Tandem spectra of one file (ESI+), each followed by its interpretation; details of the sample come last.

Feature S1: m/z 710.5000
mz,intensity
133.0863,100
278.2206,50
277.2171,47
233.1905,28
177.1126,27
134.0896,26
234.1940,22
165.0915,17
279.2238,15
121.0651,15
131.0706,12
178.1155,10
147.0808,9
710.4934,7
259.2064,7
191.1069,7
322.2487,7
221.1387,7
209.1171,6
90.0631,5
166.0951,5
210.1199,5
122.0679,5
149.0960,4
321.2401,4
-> Small ions: 133.0863 C6H13O3+, 131.0706 C6H11O3+, 121.0651 C8H9O+. Possible markers: 133.0863 (polyethylene glycol unit). Retention 5.7 min.

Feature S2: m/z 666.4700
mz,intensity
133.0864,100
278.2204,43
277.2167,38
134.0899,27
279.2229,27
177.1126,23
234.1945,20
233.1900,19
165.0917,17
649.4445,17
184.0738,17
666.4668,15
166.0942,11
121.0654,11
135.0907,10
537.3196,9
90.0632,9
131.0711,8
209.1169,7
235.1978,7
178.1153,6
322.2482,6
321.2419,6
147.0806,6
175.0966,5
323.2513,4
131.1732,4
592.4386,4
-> Ion C34H66NO11+, likely [M+NH4]+ of C34H62O11; structure open. What was isolated is the M+2 isotope of that ion. Retention 5.7 min.

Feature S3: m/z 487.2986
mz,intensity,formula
375.1731,100,C21H28O4P+
319.1104,18,C17H20O4P+
431.2362,15,C25H36O4P+
-> Tentatively CC(C)(C)c1cc2c(c(C(C)(C)C)c1)OP(=O)(O)Oc1c(cc(C(C)(C)C)cc1C(C)(C)C)C2 (C29H43O4P, [M+H]+). Class: Organic phosphoric acids and derivatives. Retention 5.8 min.
Possible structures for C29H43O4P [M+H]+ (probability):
- 0.54 CC(C)(C)c1cc2c(c(C(C)(C)C)c1)OP(=O)(O)Oc1c(cc(C(C)(C)C)cc1C(C)(C)C)C2
- 0.04 CC(C)(C)c1ccc2c(C(C)(C)C)c1Cc1c(C(C)(C)C)ccc(c1C(C)(C)C)OP(=O)(O)O2
- 0.04 COP1(=O)Oc2c(cc(C(C)(C)C)cc2C(C)(C)C)-c2cc(C(C)(C)C)cc(C(C)(C)C)c2O1
- 0.04 CC(C)(C)c1cc2c(c(C(C)(C)C)c1)Cc1c(cc(C(C)(C)C)cc1C(C)(C)C)OP(=O)(O)O2
- 0.34 none of these

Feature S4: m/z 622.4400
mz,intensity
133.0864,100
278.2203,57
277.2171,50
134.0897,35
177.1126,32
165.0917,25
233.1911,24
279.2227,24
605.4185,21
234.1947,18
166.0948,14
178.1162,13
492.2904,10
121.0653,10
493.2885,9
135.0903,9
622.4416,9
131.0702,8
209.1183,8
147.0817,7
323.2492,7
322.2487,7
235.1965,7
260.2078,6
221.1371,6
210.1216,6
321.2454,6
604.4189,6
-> Small ions: 133.0864 C6H13O3+, 121.0653 C8H9O+. Possible markers: 133.0864 (polyethylene glycol unit). Retention 5.8 min.

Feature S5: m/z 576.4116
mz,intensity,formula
133.0864,100,C6H13O3+
277.2171,95,C18H29O2+
233.1908,49,C16H25O+
165.0915,40,C10H13O2+
177.1127,29,C8H17O4+
121.0651,26,C8H9O+
209.1180,17,C12H17O3+
147.0809,14,C10H11O+
447.2606,14,C22H39O9+
321.2435,10,
559.3860,9,C30H55O9+
259.2064,7,C18H27O+
191.1072,7,C12H15O2+
131.0707,5,C6H11O3+
221.1391,5,C10H21O5+
167.1071,4,C10H15O2+
149.0965,4,C10H13O+
-> Tentatively Anapoe-X-114, CC(C)(C)CC(C)(C)c1ccc(OCCOCCOCCOCCOCCOCCOCCOCCO)cc1 (C30H54O9, [M+NH4]+). Class: Benzene and substituted derivatives. Retention 5.8 min.
Possible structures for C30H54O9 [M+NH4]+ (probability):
- 0.61 Anapoe-X-114, CC(C)(C)CC(C)(C)c1ccc(OCCOCCOCCOCCOCCOCCOCCOCCO)cc1
- 0.39 none of these

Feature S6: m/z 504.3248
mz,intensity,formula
375.1728,100,C21H28O4P+
431.2357,63,C25H36O4P+
487.2985,17,C29H44O4P+
319.1101,7,C17H20O4P+
-> Ion formula probably C29H47NO4P+. Retention 5.8 min.
Possible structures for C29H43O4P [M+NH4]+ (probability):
- 0.47 CC(C)(C)c1cc2c(c(C(C)(C)C)c1)OP(=O)(O)Oc1c(cc(C(C)(C)C)cc1C(C)(C)C)C2
- 0.53 none of these

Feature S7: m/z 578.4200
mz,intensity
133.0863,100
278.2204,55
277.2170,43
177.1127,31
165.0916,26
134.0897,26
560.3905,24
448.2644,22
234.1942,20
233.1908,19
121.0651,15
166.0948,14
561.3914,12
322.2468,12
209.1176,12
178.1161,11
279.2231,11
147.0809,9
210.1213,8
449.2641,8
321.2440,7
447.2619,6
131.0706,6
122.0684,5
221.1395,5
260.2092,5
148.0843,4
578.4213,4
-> Small ions: 133.0863 C6H13O3+, 131.0706 C6H11O3+, 121.0651 C8H9O+. Possible markers: 133.0863 (polyethylene glycol unit). Retention 5.9 min.

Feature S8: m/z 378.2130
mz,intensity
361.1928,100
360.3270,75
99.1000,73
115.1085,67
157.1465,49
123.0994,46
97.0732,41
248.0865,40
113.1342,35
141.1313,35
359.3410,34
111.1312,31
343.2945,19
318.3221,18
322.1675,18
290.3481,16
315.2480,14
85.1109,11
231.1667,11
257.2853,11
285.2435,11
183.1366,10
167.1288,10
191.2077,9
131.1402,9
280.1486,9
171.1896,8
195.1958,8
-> Small ions: 167.1288 C8H15N4+. Retention 5.9 min.

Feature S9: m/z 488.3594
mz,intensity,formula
133.0864,100,
277.2170,90,
359.2075,88,C18H31O7+ (piece *c1ccc(OCCOCCOCCOCCOCCOCCO)cc1)
165.0915,78,C10H13O2+
121.0651,47,C8H9O+
233.1906,44,C16H25O+ (piece *CCOc1ccc(C(C)(C)CC(C)(C)C)cc1)
376.1765,40,
209.1178,35,C12H17O3+
177.1127,28,
471.3330,20,C26H47O7+
375.1736,17,
147.0808,15,C10H11O+
271.1549,12,C14H23O5+
315.1812,11,C16H27O6+
321.2434,9,
320.1148,6,
191.1073,5,C12H15O2+
432.2394,5,
319.1101,4,
-> Likely CC(C)(C)CC(C)(C)c1ccc(OCCOCCOCCOCCOCCOCCO)cc1 (C26H46O7, [M+NH4]+). Retention 6.1 min.
Possible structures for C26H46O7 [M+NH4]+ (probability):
- 0.72 CC(C)(C)CC(C)(C)c1ccc(OCCOCCOCCOCCOCCOCCO)cc1
- 0.28 none of these

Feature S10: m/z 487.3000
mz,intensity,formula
375.1729,100,C21H28O4P+
431.2358,26,C25H36O4P+
319.1102,11,C17H20O4P+
-> Tentatively CC(C)(C)c1cc2c(c(C(C)(C)C)c1)OP(=O)(O)Oc1c(cc(C(C)(C)C)cc1C(C)(C)C)C2 (C29H43O4P, [M+H]+). Retention 6.1 min.
Possible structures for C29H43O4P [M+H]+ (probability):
- 0.52 CC(C)(C)c1cc2c(c(C(C)(C)C)c1)OP(=O)(O)Oc1c(cc(C(C)(C)C)cc1C(C)(C)C)C2
- 0.04 CC(C)(C)c1ccc2c(C(C)(C)C)c1Cc1c(C(C)(C)C)ccc(c1C(C)(C)C)OP(=O)(O)O2
- 0.04 COP1(=O)Oc2c(cc(C(C)(C)C)cc2C(C)(C)C)-c2cc(C(C)(C)C)cc(C(C)(C)C)c2O1
- 0.04 CC(C)(C)c1cc2c(c(C(C)(C)C)c1)Cc1c(cc(C(C)(C)C)cc1C(C)(C)C)OP(=O)(O)O2
- 0.36 none of these

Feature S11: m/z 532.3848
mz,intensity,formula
133.0864,100,
277.2171,86,C18H29O2+ (piece *CCOCCOc1ccc(C(C)(C)CC(C)(C)C)cc1)
375.1733,76,
431.2363,65,
165.0916,44,C10H13O2+
233.1908,39,C16H25O+ (piece *CCOc1ccc(C(C)(C)CC(C)(C)C)cc1)
121.0652,32,C8H9O+
403.2338,30,C20H35O8+ (piece *c1ccc(OCCOCCOCCOCCOCCOCCOCCO)cc1)
177.1129,28,
487.2980,23,
209.1179,22,C12H17O3+
147.0811,12,C10H11O+
515.3592,11,C28H51O8+
321.2437,8,
315.1814,6,C16H27O6+
359.2073,5,C18H31O7+
191.1076,4,C12H15O2+
-> Likely CC(C)(C)CC(C)(C)c1ccc(OCCOCCOCCOCCOCCOCCOCCO)cc1 (C28H50O8, [M+NH4]+). Retention 6.1 min.
Possible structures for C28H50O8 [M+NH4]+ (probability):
- 0.73 CC(C)(C)CC(C)(C)c1ccc(OCCOCCOCCOCCOCCOCCOCCO)cc1
- 0.27 none of these

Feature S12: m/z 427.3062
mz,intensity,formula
121.0651,100,C8H9O+
165.0916,94,C10H13O2+
133.0864,84,
277.2171,50,C18H29O2+
315.1811,49,C16H27O6+
233.1908,47,C16H25O+
209.1180,33,C12H17O3+
147.0809,17,C10H11O+
177.1128,12,
227.1287,8,C12H19O4+
271.1548,8,C14H23O5+
93.0699,5,C7H9+
-> Tentatively CC(C)(C)CC(C)(C)c1ccc(OCCOCCOCCOCCOCCO)cc1 (C24H42O6, [M+H]+). Class: Benzene and substituted derivatives. Retention 6.2 min.
Possible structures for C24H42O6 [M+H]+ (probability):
- 0.69 CC(C)(C)CC(C)(C)c1ccc(OCCOCCOCCOCCOCCO)cc1
- 0.04 CCCCCC(C)(C)c1ccc(OCCOCCOCCOCCOCCO)cc1
- 0.27 none of these

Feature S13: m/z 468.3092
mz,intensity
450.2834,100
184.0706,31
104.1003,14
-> Composition C22H47NO7P+; not identified further. Some main peaks are unassigned, so the spectrum may be mixed. Retention 6.2 min.

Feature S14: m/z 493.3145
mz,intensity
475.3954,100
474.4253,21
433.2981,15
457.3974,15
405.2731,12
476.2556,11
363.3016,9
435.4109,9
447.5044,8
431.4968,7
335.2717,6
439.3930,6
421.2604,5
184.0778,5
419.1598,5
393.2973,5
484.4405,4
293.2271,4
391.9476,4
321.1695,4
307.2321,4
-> Composition C26H46NaO7+; not identified further. This ion alone may not settle the call. Retention 6.2 min.

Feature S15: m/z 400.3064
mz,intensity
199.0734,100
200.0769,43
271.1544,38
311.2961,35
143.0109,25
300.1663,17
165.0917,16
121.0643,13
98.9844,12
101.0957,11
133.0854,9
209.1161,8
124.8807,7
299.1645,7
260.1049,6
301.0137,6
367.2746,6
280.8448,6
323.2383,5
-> Composition C22H42NO5+; not identified further. Retention 6.2 min.

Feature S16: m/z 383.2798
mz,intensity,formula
121.0651,100,C8H9O+
165.0915,95,C10H13O2+
271.1548,89,C14H23O5+ (piece *c1ccc(OCCOCCOCCOCCO)cc1)
133.0864,49,
209.1178,25,C12H17O3+
233.1907,19,C16H25O+ (piece *CCOc1ccc(C(C)(C)CC(C)(C)C)cc1)
277.2170,19,C18H29O2+ (piece *CCOCCOc1ccc(C(C)(C)CC(C)(C)C)cc1)
147.0809,12,C10H11O+
183.1020,10,C10H15O3+
177.1127,8,
227.1287,7,C12H19O4+
93.0699,4,C7H9+
-> Likely Triton X-45(n=4), CC(C)(C)CC(C)(C)c1ccc(OCCOCCOCCOCCO)cc1 (C22H38O5, [M+H]+). Retention 6.3 min.
Possible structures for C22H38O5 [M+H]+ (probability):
- 0.75 Triton X-45(n=4), CC(C)(C)CC(C)(C)c1ccc(OCCOCCOCCOCCO)cc1
- 0.25 none of these

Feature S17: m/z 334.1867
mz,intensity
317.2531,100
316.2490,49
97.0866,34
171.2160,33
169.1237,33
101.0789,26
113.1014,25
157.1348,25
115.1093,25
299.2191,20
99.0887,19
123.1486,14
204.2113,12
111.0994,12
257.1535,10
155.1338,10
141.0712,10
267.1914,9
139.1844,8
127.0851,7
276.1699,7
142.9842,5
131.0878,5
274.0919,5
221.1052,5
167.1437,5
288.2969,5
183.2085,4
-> Composition C15H28NO7+; not identified further. A better scan would help confirm this. Some main peaks are unassigned, so the spectrum may be mixed. Retention 6.3 min.

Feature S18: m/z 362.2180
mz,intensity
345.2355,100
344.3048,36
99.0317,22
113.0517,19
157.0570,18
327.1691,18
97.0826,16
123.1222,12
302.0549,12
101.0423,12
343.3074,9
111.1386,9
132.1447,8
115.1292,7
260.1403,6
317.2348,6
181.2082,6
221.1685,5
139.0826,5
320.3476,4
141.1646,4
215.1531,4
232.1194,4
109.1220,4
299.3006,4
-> Composition C17H32NO7+; not identified further. A better scan would help confirm this. Retention 6.3 min.

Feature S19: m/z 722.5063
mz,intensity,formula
133.0863,100,C6H13O3+
291.2327,80,C19H31O2+
247.2065,61,C17H27O+
177.1127,22,C8H17O4+
165.0915,19,C10H13O2+
121.0651,17,C8H9O+
147.0809,15,C10H11O+
131.0706,9,C6H11O3+
273.2223,7,C19H29O+
149.0965,7,C10H13O+
209.1178,7,C12H17O3+
191.1073,5,C12H15O2+
175.0971,5,C8H15O4+
163.1123,5,C11H15O+
193.1226,4,C12H17O2+
289.2534,4,C20H33O+
-> Tentatively CCCCCCCCCc1ccc(OCCOCCOCCOCCOCCOCCOCCOCCOCCOCCOCCO)cc1 or a related isomer (C37H68O12, [M+NH4]+). Retention 6.4 min.
Possible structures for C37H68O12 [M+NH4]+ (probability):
- 0.39 CCCCCCCCCc1ccc(OCCOCCOCCOCCOCCOCCOCCOCCOCCOCCOCCO)cc1
- 0.05 CCCCCCC(C)(C)c1ccc(OCCOCCOCCOCCOCCOCCOCCOCCOCCOCCOCCO)cc1
- 0.05 CCC(C)CCC(CC)c1ccc(OCCOCCOCCOCCOCCOCCOCCOCCOCCOCCOCCO)cc1
- 0.04 CCCCCC(C)(CC)c1ccc(OCCOCCOCCOCCOCCOCCOCCOCCOCCOCCOCCO)cc1
- 0.47 none of these

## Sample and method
Acquired on: LTQ Velos ETD
Method: LC-MS/MS lipidomics, positive mode
Run type: pooled QC
Title: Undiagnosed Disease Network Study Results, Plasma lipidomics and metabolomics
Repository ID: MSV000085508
